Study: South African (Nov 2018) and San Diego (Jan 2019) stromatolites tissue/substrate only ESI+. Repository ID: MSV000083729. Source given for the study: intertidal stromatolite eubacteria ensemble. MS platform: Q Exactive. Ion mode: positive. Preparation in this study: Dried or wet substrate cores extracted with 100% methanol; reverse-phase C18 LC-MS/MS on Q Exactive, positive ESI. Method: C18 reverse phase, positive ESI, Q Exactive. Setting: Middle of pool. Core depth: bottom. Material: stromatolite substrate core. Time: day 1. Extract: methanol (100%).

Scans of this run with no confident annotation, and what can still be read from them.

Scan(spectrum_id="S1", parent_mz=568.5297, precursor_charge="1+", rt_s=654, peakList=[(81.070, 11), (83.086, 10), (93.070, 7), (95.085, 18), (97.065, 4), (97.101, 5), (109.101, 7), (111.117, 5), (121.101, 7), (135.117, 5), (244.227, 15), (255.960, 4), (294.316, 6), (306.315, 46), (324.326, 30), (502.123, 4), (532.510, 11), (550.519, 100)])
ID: A weak lead: Cer 35:1;O3, C35H69NO4, [M+H]+. Estimated probability 0.57.
Annotated peaks: 550.519 C35H68NO3+ loss of H2O | 532.510 C35H66NO2+ loss of 2 H2O | 324.326 C21H42NO+ | 306.315 C21H40N+ | 294.316 C20H40N+ | 244.227 C14H30NO2+ | 135.117 C10H15+ | 121.101 C9H13+ | 111.117 C8H15+ | 109.101 C8H13+ | 97.101 C7H13+ | 95.085 C7H11+ | 93.070 C7H9+ | 83.086 C6H11+ | 81.070 C6H9+

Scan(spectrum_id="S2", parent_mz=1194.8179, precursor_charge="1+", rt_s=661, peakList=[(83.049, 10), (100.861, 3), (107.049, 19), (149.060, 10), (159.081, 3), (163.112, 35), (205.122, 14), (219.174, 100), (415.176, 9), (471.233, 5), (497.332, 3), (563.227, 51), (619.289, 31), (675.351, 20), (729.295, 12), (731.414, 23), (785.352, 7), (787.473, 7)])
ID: Likely Antioxidant 1010, CC(C)(C)c1cc(CCC(=O)OCC(COC(=O)CCc2cc(C(C)(C)C)c(O)c(C(C)(C)C)c2)(COC(=O)CCc2cc(C(C)(C)C)c(O)c(C(C)(C)C)c2)COC(=O)CCc2cc(C(C)(C)C)c(O)c(C(C)(C)C)c2)cc(C(C)(C)C)c1O (C73H108O12, [M+NH4]+). Estimated probability 0.85.
Possible structures for C73H108O12 [M+NH4]+ (probability): Antioxidant 1010, CC(C)(C)c1cc(CCC(=O)OCC(COC(=O)CCc2cc(C(C)(C)C)c(O)c(C(C)(C)C)c2)(COC(=O)CCc2cc(C(C)(C)C)c(O)c(C(C)(C)C)c2)COC(=O)CCc2cc(C(C)(C)C)c(O)c(C(C)(C)C)c2)cc(C(C)(C)C)c1O (0.85) | not listed (0.15)
Annotated peaks: 785.352 C45H53O12+ | 731.414 C44H59O9+ | 675.351 C40H51O9+ | 471.233 C34H31O2+ | 415.176 C23H27O7+ | 219.174 C15H23O+ (piece *Cc1cc(C(C)(C)C)c(O)c(C(C)(C)C)c1) | 205.122 C13H17O2+ | 163.112 C11H15O+ | 149.060 C9H9O2+ | 107.049 C7H7O+ hydroxybenzyl | 83.049 C5H7O+

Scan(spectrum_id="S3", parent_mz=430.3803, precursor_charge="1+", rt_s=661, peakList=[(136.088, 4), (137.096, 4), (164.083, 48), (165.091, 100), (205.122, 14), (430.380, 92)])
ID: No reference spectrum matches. Ranked ion formulas (unconfirmed): C25H53NO2P+, score 0.41.

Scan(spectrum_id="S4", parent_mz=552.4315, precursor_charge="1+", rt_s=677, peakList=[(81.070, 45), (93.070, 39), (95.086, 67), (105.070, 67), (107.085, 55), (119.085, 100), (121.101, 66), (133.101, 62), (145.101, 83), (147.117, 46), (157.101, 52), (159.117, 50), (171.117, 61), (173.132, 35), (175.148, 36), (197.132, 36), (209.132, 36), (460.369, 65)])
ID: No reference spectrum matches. Ranked ion formulas (unconfirmed): C38H54N3+, score 0.15. Low-mass fragments fit 173.132 C13H17+, 171.117 C13H15+, 159.117 C12H15+, 157.101 C12H13+, 147.117 C11H15+, 145.101 C11H13+, 133.101 C10H13+, 121.101 C9H13+, 119.085 C9H11+, 107.085 C8H11+, 105.070 C8H9+, 95.086 C7H11+, 93.070 C7H9+, 81.070 C6H9+.

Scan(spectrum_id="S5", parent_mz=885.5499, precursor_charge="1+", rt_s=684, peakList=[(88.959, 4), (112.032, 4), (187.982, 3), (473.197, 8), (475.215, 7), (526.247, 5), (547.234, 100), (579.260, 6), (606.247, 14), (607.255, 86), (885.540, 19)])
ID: [M+H]+ of C55H72N4O6; a weak lead is Pheophytin-b, C=Cc1c(C)c2cc3nc(c4c5[nH]c(cc6nc(cc1[nH]2)C(C=O)=C6CC)c(C)c5C(=O)C4C(=O)OC)C(CCC(=O)OCC=C(C)CCCC(C)CCCC(C)CCCC(C)C)C3C or something close to it. Likely class: Tetrapyrroles and derivatives. Estimated probability 0.65.
Possible structures for C55H72N4O6 [M+H]+ (probability): Pheophytin-b, C=Cc1c(C)c2cc3nc(c4c5[nH]c(cc6nc(cc1[nH]2)C(C=O)=C6CC)c(C)c5C(=O)C4C(=O)OC)C(CCC(=O)OCC=C(C)CCCC(C)CCCC(C)CCCC(C)C)C3C (0.65) | not listed (0.35)
Annotated peaks: 607.255 C35H35N4O6+ | 606.247 C35H34N4O6+• | 579.260 C34H35N4O5+ | 547.234 C33H31N4O4+ | 526.247 C35H32N3O2+ | 475.215 C35H27N2+

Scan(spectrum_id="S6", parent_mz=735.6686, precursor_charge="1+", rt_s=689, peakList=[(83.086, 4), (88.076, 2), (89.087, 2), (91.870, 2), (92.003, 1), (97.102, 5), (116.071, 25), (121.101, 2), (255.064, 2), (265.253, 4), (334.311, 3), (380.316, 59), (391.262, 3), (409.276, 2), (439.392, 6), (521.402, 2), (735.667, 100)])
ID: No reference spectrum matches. No confident formula. Low-mass fragments fit 116.071 C5H10NO2+, 97.102 C7H13+, 83.086 C6H11+.

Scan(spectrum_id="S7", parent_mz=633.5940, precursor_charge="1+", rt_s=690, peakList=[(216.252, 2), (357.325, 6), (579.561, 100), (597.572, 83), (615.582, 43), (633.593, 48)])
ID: Tentative composition C40H77N2O3+. Estimated probability 0.61.
Annotated peaks: 633.593 C40H77N2O3+ precursor | 615.582 C40H75N2O2+ loss of H2O | 597.572 C40H73N2O+ loss of 2 H2O | 579.561 C40H71N2+ loss of 3 H2O

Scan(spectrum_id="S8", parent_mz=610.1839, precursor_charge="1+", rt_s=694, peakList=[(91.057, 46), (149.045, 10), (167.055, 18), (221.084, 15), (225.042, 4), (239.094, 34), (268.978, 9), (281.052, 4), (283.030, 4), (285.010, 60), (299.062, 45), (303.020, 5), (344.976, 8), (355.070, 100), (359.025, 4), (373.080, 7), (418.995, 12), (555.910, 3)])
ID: Likely siloxane background ion. Estimated probability 0.95.

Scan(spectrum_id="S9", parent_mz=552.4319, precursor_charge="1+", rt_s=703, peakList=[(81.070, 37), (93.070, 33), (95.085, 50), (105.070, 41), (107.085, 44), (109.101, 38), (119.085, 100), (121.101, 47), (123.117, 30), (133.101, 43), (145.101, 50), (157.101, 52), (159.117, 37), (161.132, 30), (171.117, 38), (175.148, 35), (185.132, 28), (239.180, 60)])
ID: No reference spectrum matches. No confident formula. Low-mass fragments fit 171.117 C13H15+, 161.132 C12H17+, 159.117 C12H15+, 157.101 C12H13+, 145.101 C11H13+, 133.101 C10H13+, 123.117 C9H15+, 121.101 C9H13+, 119.085 C9H11+, 109.101 C8H13+, 107.085 C8H11+, 105.070 C8H9+, 95.085 C7H11+, 93.070 C7H9+, 81.070 C6H9+.

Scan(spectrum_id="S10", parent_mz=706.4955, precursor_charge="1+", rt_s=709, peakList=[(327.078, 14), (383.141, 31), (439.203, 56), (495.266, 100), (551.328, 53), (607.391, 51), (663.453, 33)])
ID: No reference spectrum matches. Ranked ion formulas (unconfirmed): C44H69NO4P+, score 0.13.

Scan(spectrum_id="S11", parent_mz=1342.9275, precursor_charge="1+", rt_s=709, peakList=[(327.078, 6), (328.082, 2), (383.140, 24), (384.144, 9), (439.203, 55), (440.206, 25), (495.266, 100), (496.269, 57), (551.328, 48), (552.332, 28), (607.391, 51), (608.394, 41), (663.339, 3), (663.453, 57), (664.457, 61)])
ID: Ion formula C84H130NO8P2+; adduct and structure open. Another ion of the same compound would help confirm this. Some main peaks are unassigned, so the spectrum may be mixed.

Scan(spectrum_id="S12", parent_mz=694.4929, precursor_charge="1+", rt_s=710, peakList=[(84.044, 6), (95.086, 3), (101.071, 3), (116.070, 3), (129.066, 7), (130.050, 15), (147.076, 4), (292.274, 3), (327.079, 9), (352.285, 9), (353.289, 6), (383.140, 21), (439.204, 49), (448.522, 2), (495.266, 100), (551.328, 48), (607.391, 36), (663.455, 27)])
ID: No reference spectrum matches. No confident formula. Low-mass fragments fit 130.050 C5H8NO3+, 129.066 C5H9N2O2+, 84.044 C4H6NO+.

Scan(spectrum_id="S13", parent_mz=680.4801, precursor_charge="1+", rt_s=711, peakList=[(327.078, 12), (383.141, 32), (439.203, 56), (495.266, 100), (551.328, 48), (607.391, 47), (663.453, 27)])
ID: Likely Tris(2,4-di-tert-butylphenyl)phosphate, CC(C)(C)c1ccc(OP(=O)(Oc2ccc(C(C)(C)C)cc2C(C)(C)C)Oc2ccc(C(C)(C)C)cc2C(C)(C)C)c(C(C)(C)C)c1 (C42H63O4P, [M+NH4]+). Likely class: Organic phosphoric acids and derivatives. Estimated probability 0.84.
Possible structures for C42H63O4P [M+NH4]+ (probability): Tris(2,4-di-tert-butylphenyl)phosphate, CC(C)(C)c1ccc(OP(=O)(Oc2ccc(C(C)(C)C)cc2C(C)(C)C)Oc2ccc(C(C)(C)C)cc2C(C)(C)C)c(C(C)(C)C)c1 (0.84) | not listed (0.16)
Annotated peaks: 663.453 C42H64O4P+ loss of NH3 | 607.391 C38H56O4P+ loss of C4H11N | 551.328 C34H48O4P+ loss of C8H19N | 495.266 C30H40O4P+ loss of C12H27N | 439.203 C26H32O4P+ | 383.141 C22H24O4P+ | 327.078 C18H16O4P+

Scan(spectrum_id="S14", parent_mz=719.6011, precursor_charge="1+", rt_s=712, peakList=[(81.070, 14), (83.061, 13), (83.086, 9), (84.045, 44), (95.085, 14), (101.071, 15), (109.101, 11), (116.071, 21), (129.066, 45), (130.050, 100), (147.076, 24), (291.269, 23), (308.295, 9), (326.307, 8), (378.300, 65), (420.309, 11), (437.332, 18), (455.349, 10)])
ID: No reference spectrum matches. No confident formula. Low-mass fragments fit 147.076 C5H11N2O3+, 130.050 C5H8NO3+, 129.066 C5H9N2O2+, 116.071 C5H10NO2+, 109.101 C8H13+, 101.071 C4H9N2O+, 95.085 C7H11+, 84.045 C4H6NO+, 83.086 C6H11+, 83.061 C4H7N2+, 81.070 C6H9+.

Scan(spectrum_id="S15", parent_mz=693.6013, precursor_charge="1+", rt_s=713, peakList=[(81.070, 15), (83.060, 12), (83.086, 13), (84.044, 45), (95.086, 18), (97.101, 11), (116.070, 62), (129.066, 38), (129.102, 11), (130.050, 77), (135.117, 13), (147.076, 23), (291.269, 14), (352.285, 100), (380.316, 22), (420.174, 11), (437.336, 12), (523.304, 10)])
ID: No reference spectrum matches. No confident formula. Low-mass fragments fit 147.076 C5H11N2O3+, 135.117 C10H15+, 130.050 C5H8NO3+, 129.102 C6H13N2O+, 129.066 C5H9N2O2+, 116.070 C5H10NO2+, 97.101 C7H13+, 95.086 C7H11+, 84.044 C4H6NO+, 83.086 C6H11+, 83.060 C4H7N2+, 81.070 C6H9+.
